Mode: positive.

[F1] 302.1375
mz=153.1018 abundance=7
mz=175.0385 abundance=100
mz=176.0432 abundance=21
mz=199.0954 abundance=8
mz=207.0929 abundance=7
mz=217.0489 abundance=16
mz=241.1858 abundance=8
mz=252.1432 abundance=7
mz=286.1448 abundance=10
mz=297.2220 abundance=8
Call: Fragments with one fitting formula: 153.1018 C8H13N2O+. Candidate ion formulas, none certain: C17H20NO4+ 0.22. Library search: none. tR 4.4 min.

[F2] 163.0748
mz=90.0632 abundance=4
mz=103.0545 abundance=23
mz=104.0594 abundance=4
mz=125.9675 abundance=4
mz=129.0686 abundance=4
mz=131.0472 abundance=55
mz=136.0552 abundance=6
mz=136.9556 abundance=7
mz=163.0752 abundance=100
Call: Tentative composition C10H11O2+. tR 4.5 min.

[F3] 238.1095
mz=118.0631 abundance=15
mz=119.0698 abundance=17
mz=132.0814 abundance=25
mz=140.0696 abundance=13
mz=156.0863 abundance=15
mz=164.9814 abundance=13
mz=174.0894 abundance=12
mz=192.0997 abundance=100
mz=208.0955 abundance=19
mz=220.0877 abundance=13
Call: Fragments with one fitting formula: 119.0698 C5H11O3+. No formula scored well. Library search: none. tR 0.7 min.

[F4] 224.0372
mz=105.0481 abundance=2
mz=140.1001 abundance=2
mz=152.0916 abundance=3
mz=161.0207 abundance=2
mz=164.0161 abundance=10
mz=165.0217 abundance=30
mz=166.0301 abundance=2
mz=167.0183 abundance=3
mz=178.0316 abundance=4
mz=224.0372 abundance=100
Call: Tentative composition C10H10NO3S+. tR 2.9 min.

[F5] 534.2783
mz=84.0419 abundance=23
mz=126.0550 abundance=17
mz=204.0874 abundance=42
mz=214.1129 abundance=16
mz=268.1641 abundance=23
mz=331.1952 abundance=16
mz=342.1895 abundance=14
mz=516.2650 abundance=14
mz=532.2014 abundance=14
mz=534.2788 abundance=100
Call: Mass differences fit H2O to 516.2650. Fragments with one fitting formula: 126.0550 C6H8NO2+. No formula scored well. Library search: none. tR 2.0 min.

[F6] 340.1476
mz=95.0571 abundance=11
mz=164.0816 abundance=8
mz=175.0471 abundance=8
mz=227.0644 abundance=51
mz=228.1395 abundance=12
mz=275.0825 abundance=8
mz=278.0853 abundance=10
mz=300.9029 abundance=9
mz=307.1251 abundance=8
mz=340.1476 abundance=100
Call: Tentative composition C13H23N3NaO6+. Another ion of the same compound would help confirm this. tR 2.1 min.

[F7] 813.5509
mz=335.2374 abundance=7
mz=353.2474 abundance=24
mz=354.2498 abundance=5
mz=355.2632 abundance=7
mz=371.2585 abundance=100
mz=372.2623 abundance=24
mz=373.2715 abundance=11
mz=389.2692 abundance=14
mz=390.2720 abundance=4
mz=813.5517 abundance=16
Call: Ion formula C48H77O10+; adduct and structure open. tR 4.6 min.

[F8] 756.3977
mz=89.0586 abundance=20 label=C4H9O2+
mz=149.0202 abundance=15
mz=193.0512 abundance=100 label=C13H7NO+•
mz=237.0753 abundance=29 label=C12H13O5+
mz=331.0780 abundance=11
mz=369.1520 abundance=21 label=C18H25O8+
mz=739.3604 abundance=22
mz=753.4279 abundance=14
mz=754.3445 abundance=11
mz=756.4016 abundance=56 label=C34H62NO17+ precursor
Call: Tentative composition C34H62NO17+. This scan alone may not settle the call. tR 3.7 min.

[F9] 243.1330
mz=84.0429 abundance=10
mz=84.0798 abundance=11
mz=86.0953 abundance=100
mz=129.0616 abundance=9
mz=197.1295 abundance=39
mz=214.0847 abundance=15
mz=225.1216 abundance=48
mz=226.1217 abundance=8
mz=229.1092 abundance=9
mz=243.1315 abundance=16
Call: Ion formula C11H19N2O4+; adduct and structure open. This scan alone may not settle the call. tR 2.2 min.

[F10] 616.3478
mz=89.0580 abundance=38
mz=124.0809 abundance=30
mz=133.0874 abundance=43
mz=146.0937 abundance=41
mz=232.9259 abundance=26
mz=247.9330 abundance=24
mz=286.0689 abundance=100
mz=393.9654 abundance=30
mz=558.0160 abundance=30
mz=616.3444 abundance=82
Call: Tentative composition C27H55NO12P+. This scan alone may not settle the call. tR 5.7 min.

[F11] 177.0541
mz=89.0394 abundance=6
mz=103.0520 abundance=7
mz=107.0480 abundance=23 label=C7H7O+ (C3H2O2 lost)
mz=114.8592 abundance=8
mz=117.0338 abundance=21 label=C8H5O+ (C2H4O2 lost)
mz=119.0481 abundance=11 label=C8H7O+ (C2H2O2 lost)
mz=135.0437 abundance=12 label=C8H7O2+ (C2H2O lost)
mz=140.0342 abundance=9
mz=149.0598 abundance=7 label=C9H9O2+ (CO lost)
mz=177.0543 abundance=100 label=C10H9O3+ precursor
Call: Ion C10H9O3+, likely [M+H]+ of C10H8O3; structure open. tR 2.9 min.

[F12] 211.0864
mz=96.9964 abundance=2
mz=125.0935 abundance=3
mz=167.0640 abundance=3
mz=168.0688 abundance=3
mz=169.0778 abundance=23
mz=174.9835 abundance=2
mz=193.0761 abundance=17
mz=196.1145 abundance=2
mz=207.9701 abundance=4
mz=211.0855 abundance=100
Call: Tentative composition C13H11N2O+. This spectrum alone may not be enough to confirm it. tR 4.3 min.

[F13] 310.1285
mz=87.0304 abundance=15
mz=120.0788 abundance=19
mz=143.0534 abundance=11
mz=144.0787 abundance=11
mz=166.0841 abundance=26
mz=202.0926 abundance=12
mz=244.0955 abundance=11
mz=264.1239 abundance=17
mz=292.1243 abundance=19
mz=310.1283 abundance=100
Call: Tentative composition C15H20NO6+. Another ion of the same compound would help confirm this. tR 0.7 min.

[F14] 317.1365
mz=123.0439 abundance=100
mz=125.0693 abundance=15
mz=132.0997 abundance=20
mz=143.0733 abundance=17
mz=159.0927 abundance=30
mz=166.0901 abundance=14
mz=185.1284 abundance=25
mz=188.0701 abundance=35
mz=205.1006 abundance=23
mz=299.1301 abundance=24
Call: Fragments with one fitting formula: 123.0439 C7H7O2+. No formula scored well. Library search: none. tR 2.8 min.

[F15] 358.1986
mz=86.0955 abundance=30 label=C5H12N+
mz=102.0583 abundance=15
mz=116.0694 abundance=100 label=C5H10NO2+
mz=197.1278 abundance=27 label=C10H17N2O2+
mz=201.1231 abundance=25 label=C9H17N2O3+
mz=215.1385 abundance=49 label=C10H19N2O3+
mz=243.1315 abundance=40
mz=333.0848 abundance=18
mz=356.2080 abundance=17
mz=358.2007 abundance=25
Call: Tentative composition C16H28N3O6+. This scan alone may not settle the call. tR 2.3 min.
Possible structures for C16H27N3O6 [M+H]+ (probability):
- 0.09 Ile-Glu-Pro, CCC(C)C(N)C(=O)NC(CCC(=O)O)C(=O)N1CCCC1C(=O)O
- 0.07 Glu-Ile-Pro, CCC(C)C(NC(=O)C(N)CCC(=O)O)C(=O)N1CCCC1C(=O)O
- 0.04 Glu-Leu-Pro, CC(C)CC(NC(=O)C(N)CCC(=O)O)C(=O)N1CCCC1C(=O)O
- 0.03 Leu-Glu-Pro, CC(C)CC(N)C(=O)NC(CCC(=O)O)C(=O)N1CCCC1C(=O)O
- 0.77 not listed

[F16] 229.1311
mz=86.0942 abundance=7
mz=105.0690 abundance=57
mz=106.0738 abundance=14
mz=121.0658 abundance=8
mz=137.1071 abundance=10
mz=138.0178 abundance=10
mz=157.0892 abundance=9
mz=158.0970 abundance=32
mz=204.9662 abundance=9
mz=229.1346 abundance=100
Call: Fragments with one fitting formula: 137.1071 C8H13N2+, 105.0690 C8H9+. No formula scored well. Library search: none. tR 2.1 min.

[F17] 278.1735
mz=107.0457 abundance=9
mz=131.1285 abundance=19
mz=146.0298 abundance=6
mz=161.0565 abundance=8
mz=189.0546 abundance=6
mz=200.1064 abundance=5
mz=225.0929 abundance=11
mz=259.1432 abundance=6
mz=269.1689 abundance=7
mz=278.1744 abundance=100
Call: Tentative composition C16H24NO3+. This scan alone may not settle the call. tR 3.0 min.

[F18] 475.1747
mz=212.0696 abundance=12
mz=283.1194 abundance=34
mz=284.1205 abundance=14
mz=284.2056 abundance=10
mz=285.1935 abundance=17
mz=299.1059 abundance=14
mz=345.2174 abundance=19
mz=360.1164 abundance=10 label=C15H16N6O5+•
mz=473.2118 abundance=11
mz=475.1739 abundance=100 label=C21H27N6O5S+ precursor
Call: Tentative composition C21H27N6O5S+. tR 4.2 min.
Possible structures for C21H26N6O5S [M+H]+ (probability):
- 0.39 CCCc1nc(C)c2c(=O)[nH]c(-c3cc(S(=O)(=O)N4CCNC(=O)C4)ccc3OCC)nn12
- 0.61 not listed

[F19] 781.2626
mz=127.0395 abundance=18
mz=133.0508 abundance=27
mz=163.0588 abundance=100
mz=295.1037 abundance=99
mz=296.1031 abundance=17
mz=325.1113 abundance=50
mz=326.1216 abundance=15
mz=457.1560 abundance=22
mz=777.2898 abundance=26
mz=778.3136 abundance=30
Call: Mass differences fit C12H20O10 to 457.1560. No formula scored well. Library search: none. tR 4.4 min.

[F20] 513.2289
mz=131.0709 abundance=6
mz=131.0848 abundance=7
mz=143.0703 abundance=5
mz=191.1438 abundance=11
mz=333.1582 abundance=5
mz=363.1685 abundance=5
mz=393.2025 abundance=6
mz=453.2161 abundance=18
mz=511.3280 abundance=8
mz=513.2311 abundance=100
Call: Fragments with one fitting formula: 143.0703 C7H11O3+, 131.0848 C10H11+. No formula scored well. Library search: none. tR 4.4 min.

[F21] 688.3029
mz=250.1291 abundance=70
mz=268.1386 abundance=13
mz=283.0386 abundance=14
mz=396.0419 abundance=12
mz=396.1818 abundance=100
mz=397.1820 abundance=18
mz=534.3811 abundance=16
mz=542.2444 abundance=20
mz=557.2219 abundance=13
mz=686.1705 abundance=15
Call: Mass differences fit C6H10O4 to 542.2444. No formula scored well. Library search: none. tR 2.1 min.

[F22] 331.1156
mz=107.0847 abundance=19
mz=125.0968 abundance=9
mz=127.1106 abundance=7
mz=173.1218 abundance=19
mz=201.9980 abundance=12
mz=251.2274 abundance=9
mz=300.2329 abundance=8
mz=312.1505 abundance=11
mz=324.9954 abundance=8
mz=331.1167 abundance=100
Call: Fragments with one fitting formula: 107.0847 C8H11+. No formula scored well. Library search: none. tR 4.2 min.

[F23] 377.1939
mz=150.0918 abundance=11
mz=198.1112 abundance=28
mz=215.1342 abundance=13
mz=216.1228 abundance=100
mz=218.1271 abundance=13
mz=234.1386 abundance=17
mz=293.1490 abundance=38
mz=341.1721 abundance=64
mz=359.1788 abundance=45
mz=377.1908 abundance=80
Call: Mass differences fit 2 H2O to 341.1721. No formula scored well. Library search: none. tR 0.9 min.

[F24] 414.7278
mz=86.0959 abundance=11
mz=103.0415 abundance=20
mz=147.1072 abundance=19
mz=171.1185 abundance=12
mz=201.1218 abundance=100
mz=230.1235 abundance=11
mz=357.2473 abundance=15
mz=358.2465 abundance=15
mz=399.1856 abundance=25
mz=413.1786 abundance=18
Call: Fragments with one fitting formula: 86.0959 C5H12N+. No formula scored well. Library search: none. tR 2.5 min.

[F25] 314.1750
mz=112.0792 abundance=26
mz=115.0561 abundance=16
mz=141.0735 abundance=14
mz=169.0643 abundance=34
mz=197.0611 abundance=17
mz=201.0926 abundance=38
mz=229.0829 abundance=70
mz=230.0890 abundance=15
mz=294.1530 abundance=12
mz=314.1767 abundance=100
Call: No formula scored well. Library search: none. tR 4.7 min.

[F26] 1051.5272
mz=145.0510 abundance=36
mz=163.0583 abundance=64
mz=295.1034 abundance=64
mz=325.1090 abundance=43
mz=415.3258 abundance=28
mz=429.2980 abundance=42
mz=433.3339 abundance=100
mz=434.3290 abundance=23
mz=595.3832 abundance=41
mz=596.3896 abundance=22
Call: No formula scored well. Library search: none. tR 5.0 min.

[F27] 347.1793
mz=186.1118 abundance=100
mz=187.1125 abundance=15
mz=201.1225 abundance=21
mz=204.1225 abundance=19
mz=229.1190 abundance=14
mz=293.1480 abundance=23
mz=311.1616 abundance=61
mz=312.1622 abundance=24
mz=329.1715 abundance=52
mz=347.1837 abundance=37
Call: Mass differences fit 3 H2O to 293.1480. No formula scored well. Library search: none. tR 1.1 min.

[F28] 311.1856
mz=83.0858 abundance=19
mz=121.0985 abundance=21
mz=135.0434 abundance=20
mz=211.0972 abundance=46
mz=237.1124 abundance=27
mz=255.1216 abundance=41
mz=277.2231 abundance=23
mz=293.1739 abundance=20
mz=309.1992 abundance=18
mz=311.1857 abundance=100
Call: Tentative composition C17H27O5+. This scan alone may not settle the call. tR 4.6 min.

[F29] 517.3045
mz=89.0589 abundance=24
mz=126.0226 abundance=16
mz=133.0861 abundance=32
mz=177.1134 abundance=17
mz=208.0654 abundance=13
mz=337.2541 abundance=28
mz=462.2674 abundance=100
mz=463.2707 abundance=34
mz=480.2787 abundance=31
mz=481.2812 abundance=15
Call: Fragments with one fitting formula: 133.0861 C6H13O3+, 89.0589 C4H9O2+. No formula scored well. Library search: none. tR 3.8 min.

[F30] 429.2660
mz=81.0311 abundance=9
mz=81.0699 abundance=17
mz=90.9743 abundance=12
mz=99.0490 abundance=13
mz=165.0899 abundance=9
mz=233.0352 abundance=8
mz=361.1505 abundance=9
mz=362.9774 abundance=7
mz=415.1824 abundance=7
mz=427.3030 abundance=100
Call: Fragments with one fitting formula: 81.0699 C6H9+. No formula scored well. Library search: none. tR 10.5 min.

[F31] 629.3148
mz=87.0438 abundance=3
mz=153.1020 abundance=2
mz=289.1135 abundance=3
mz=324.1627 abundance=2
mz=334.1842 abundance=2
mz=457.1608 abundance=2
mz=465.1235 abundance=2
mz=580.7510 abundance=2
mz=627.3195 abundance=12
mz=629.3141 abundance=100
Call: Fragments with one fitting formula: 153.1020 C8H13N2O+, 87.0438 C4H7O2+. No formula scored well. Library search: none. tR 2.9 min.

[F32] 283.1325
mz=107.0488 abundance=48 label=C7H7O+
mz=121.0650 abundance=14 label=C8H9O+
mz=123.0436 abundance=72 label=C7H7O2+
mz=124.0475 abundance=14
mz=133.0643 abundance=39 label=C9H9O+
mz=149.0616 abundance=23
mz=219.1123 abundance=17
mz=239.1408 abundance=14
mz=261.0392 abundance=23
mz=283.1329 abundance=100 label=C18H19O3+ precursor
Call: [M+H]+ of C18H18O3; best candidate, uncertain: Oc1ccc(C2Oc3ccc(O)cc3C3CCCC32)cc1. tR 3.1 min.
Possible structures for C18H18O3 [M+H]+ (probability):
- 0.56 Oc1ccc(C2Oc3ccc(O)cc3C3CCCC32)cc1
- 0.06 Oc1cccc(C2Oc3ccc(O)cc3C3CCCC32)c1
- 0.05 Oc1ccc(C2Oc3cc(O)ccc3C3CCCC32)cc1
- 0.33 not listed

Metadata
Sample origin: Homo sapiens
Acquired on: maXis
Study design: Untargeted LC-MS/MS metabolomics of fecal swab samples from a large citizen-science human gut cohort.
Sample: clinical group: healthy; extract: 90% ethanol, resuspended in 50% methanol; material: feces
Study: AmericanGut3K dataset
